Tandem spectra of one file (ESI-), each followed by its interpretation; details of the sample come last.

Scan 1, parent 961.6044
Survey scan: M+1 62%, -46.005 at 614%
116.930 7
126.905 10
915.597 100 C49H88O13P- loss of CH2O2
916.604 66 C49H89O13P-•
917.607 25
917.642 5
-> Tentative composition C50H90O15P-. Retention time: 11.0 min.

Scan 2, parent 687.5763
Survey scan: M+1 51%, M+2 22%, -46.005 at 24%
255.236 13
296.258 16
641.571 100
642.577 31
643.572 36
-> Likely inorganic or metal-containing ion. Retention time: 11.0 min.

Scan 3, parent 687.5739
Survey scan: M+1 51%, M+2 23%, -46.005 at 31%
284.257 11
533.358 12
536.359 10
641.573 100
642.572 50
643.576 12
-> Likely inorganic or metal-containing ion. Retention time: 10.9 min.

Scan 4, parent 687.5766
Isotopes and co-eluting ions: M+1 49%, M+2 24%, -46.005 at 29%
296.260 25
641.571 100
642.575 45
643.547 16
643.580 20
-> Likely inorganic or metal-containing ion. Retention time: 11.0 min.

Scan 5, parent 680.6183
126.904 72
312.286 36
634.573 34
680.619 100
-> Tentative composition C42H82NO5-. A better scan would help confirm this. The spectrum may be mixed. Retention time: 10.9 min.

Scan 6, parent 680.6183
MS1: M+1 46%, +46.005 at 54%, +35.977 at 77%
126.904 62
312.291 100 C19H38NO2-
678.451 31
680.621 22 C42H82NO5- (precursor)
-> Tentative composition C42H82NO5-. A better scan would help confirm this. Retention time: 11.0 min.

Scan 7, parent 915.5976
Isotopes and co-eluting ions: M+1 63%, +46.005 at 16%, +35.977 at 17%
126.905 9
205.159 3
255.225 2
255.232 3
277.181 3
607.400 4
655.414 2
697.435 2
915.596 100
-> Tentative composition C56H83O10-. A better scan would help confirm this. Retention time: 11.0 min.

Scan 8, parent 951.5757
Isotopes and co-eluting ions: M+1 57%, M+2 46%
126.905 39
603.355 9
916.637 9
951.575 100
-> Tentative composition C56H84ClO10-. Another ion of the same compound would help confirm this. Retention time: 11.0 min.

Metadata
Organism or sample type: Asparagopsis taxiformis
Acquired on: Bruker timsTOF
Study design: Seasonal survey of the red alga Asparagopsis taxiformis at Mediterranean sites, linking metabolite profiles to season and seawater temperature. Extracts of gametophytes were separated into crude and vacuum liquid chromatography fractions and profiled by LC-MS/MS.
Material: gametophyte thalli
Time: Fall
Sampling year: 2021
Sample: fractiontype: D'; chromatography: Reversed phase; Phenomenex Kinetex C18 (50 x 2.1mm,1.7um)
Title: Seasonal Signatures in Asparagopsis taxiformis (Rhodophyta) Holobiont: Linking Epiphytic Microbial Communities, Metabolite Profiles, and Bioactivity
